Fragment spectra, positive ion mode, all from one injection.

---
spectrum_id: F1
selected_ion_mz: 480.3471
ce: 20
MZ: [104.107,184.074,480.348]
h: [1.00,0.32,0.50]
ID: Composition C24H51NO6P+; not identified further. Likely class: Glycerophospholipids. Retention 7.0 min.

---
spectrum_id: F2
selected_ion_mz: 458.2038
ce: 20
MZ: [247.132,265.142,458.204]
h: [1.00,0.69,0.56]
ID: C21H32NO10+; most likely C21H28O10 as [M+NH4]+. No structure assigned. Likely class: Organooxygen compounds. Retention 7.1 min.
Candidates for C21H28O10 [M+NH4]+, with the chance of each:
  gamma-CEHC glucuronide, Cc1c(OC2OC(C(=O)O)C(O)C(O)C2O)cc2c(c1C)OC(C)(CCC(=O)O)CC2 22%
  something else 78%

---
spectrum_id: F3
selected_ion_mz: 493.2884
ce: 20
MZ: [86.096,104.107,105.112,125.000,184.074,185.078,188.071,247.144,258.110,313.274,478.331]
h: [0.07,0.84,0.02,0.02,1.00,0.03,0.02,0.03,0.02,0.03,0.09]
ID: Small ions: 104.107 C5H14NO+, 86.096 C5H12N+. Possible markers: 104.107 (choline). No formula scored well. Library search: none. Retention 7.1 min.

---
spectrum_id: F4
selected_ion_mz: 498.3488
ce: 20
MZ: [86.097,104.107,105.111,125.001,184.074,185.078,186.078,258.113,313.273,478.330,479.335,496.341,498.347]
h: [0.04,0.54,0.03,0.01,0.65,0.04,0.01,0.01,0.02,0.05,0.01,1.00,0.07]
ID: Tentative composition C24H51NO7P+. The selected precursor is its M+2 isotope peak. Retention 7.1 min.

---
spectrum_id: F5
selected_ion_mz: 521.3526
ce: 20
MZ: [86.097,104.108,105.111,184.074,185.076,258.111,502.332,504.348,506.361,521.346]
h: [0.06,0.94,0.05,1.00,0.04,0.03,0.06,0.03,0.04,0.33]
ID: Small ions: 104.108 C5H14NO+, 86.097 C5H12N+. Possible markers: 104.108 (choline). No formula scored well. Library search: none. Retention 7.2 min.

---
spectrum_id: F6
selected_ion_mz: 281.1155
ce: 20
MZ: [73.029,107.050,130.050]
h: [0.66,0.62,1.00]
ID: C13H17N2O5+; most likely C13H16N2O5 as [M+H]+. No structure assigned. A better scan would help confirm this. Retention 7.2 min.
Candidates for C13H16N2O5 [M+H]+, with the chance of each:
  NC(=O)CCC(NC(=O)Cc1ccc(O)cc1)C(=O)O (in silico) 19%
  3-hydroxyphenylacetoylglutamine, NC(=O)CCC(NC(=O)Cc1cccc(O)c1)C(=O)O 7%
  something else 74%

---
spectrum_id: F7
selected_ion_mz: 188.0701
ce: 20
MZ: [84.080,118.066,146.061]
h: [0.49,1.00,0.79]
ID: Precursor loses C2H2O to 146.061. Composition C11H10NO2+; not identified further. May be an in-source fragment. Retention 7.3 min.

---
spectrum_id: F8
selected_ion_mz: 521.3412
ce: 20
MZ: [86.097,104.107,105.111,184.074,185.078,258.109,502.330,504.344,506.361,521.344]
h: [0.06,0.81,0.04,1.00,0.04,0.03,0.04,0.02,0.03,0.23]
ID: Tentatively the lipid LPC 18:2 (C26H50NO7P, [M+H]+). The selected precursor is its M+1 isotope peak. Retention 7.3 min.

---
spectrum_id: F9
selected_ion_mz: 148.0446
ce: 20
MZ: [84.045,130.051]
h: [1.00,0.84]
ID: C5H10NO2S+; most likely C5H9NO2S as [M+H]+. No structure assigned. Retention 7.5 min.

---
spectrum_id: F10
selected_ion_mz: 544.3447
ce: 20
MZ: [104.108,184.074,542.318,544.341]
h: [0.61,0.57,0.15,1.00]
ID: Tentatively the lipid LPC 20:4 (C28H50NO7P, [M+H]+). Retention 7.5 min.

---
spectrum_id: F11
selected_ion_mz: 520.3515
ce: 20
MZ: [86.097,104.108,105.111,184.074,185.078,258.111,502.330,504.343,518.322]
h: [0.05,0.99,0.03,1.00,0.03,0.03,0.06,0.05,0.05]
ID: Small ions: 104.108 C5H14NO+, 86.097 C5H12N+. Possible markers: 104.108 (choline). No formula scored well. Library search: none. Retention 7.6 min.

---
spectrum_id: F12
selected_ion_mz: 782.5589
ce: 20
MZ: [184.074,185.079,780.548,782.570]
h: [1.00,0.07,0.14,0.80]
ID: Tentative composition C42H82NNaO8P+. Another ion of the same compound would help confirm this. Retention 7.6 min.

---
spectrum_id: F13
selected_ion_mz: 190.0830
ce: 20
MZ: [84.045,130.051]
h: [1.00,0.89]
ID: C6H12N3O4+; most likely C6H11N3O4 as [M+H]+. No structure assigned. Likely class: Carboxylic acids and derivatives. Retention 7.7 min.
Candidates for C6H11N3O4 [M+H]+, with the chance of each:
  5-amino-2-(carbamoylamino)-5-oxopentanoic acid, NC(=O)CCC(NC(N)=O)C(=O)O 13%
  2-Guanidinopentanedioic acid, NC(N)=NC(CCC(=O)O)C(=O)O 11%
  something else 76%

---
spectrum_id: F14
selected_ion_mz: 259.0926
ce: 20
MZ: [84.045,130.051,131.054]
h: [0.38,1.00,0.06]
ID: Precursor loses C5H7NO3 to 130.051. Composition C10H15N2O6+; not identified further. Likely class: Carboxylic acids and derivatives. Retention 7.7 min.

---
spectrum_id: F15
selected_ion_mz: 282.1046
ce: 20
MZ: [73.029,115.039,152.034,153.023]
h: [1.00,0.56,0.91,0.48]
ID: Tentative composition C10H20NO6S+. Another ion of the same compound would help confirm this. Retention 7.7 min.

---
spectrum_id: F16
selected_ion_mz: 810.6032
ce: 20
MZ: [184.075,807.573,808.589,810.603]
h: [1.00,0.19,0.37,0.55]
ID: C46H85NO8P+; most likely C46H84NO8P as [M+H]+. No structure assigned. Likely class: Glycerophospholipids. Retention 7.8 min.

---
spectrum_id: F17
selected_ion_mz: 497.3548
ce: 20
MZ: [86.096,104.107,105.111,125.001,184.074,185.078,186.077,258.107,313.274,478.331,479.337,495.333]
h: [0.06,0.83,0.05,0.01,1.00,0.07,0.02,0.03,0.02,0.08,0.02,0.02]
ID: Small ions: 104.107 C5H14NO+, 86.096 C5H12N+. Possible markers: 104.107 (choline). No formula scored well. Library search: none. Retention 7.9 min.

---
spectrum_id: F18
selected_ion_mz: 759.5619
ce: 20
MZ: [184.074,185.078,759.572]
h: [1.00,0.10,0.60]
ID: Tentative composition C41H80N2O8P+. Retention 7.9 min.

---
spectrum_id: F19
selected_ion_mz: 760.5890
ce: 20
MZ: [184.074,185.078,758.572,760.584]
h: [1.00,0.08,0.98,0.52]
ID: Probably PC 34:1, C42H82NO8P, as [M+H]+. Retention 8.0 min.

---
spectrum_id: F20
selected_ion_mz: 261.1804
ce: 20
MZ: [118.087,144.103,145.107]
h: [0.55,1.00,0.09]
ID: Composition C12H25N2O4+; not identified further. Retention 8.0 min.

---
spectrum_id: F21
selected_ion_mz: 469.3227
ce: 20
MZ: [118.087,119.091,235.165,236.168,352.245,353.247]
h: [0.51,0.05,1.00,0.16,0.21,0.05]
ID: Tentative composition C20H45N4O8+. Retention 8.2 min.

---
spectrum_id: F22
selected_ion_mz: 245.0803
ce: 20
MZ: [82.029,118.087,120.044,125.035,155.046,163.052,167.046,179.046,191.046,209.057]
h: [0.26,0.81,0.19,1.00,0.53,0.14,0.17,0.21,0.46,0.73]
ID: [M+H]+ of C9H12N2O6, probably Pseudouridine, O=c1[nH]cc(C2OC(CO)C(O)C2O)c(=O)[nH]1. Likely class: Nucleoside and nucleotide analogues. Retention 8.2 min.
Candidates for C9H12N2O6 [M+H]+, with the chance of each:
  Pseudouridine, O=c1[nH]cc(C2OC(CO)C(O)C2O)c(=O)[nH]1 72%
  5-(3,4,5-trihydroxyoxan-2-yl)-1H-pyrimidine-2,4-dione, O=c1[nH]cc(C2OCC(O)C(O)C2O)c(=O)[nH]1 7%
  O=C1C=NC(C2OC(CO)C(O)C2O)C(=O)N1 4%
  O=c1[nH]cc(C2(O)CC(O)C(CO)O2)c(=O)[nH]1 3%
  something else 14%

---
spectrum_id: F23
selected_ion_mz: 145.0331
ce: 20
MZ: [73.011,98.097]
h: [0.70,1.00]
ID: Tentative composition C6H9O2S+. Another ion of the same compound would help confirm this. Retention 8.2 min.

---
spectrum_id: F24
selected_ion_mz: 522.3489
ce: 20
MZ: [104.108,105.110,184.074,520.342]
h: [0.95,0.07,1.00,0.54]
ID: Tentatively the lipid LPC 18:2 (C26H50NO7P, [M+H]+). The selected precursor is its M+2 isotope peak. Retention 8.4 min.

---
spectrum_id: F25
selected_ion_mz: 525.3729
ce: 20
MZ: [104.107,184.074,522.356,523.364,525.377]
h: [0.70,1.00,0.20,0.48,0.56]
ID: Tentative composition C26H55NO7P+. The selected precursor is its M+1 isotope peak. Retention 8.4 min.

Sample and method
Species: Homo sapiens
Mass spectrometer: Bruker Impact II QqTOF
Study design: Serum metabolomics of adults with NAFLD-related cirrhosis, grouped as compensated or decompensated at baseline. The study asks whether serum metabolic signatures support gut microbial signatures of hepatic decompensation.
Run details: clinical group: compensated NAFLD-related cirrhosis; material: serum; method: HILIC; SeQuant ZIC-pHILIC Column; Bruker Impact II QqTOF; chromatography: HILIC; SeQuant ZIC-pHILIC Column
Study: Cirrhosis-related metabolomics study
